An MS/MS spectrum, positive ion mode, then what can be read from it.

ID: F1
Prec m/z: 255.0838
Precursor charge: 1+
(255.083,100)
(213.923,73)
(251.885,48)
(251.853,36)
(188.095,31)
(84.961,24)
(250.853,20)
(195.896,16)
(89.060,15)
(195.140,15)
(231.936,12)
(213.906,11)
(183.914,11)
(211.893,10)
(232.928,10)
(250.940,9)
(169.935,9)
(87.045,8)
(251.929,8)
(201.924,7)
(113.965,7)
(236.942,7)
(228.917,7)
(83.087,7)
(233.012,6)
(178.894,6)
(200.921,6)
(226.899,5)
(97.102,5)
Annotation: Likely inorganic or metal-containing ion. Retention time: 688 s.

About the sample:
Mass spectrometer: Q Exactive
Preparation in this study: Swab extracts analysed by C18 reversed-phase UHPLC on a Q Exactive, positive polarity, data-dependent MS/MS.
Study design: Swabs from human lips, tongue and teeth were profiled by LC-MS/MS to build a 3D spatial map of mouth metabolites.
Run type: standard
Method: C18 RP-UHPLC, Q Exactive, positive mode
Project: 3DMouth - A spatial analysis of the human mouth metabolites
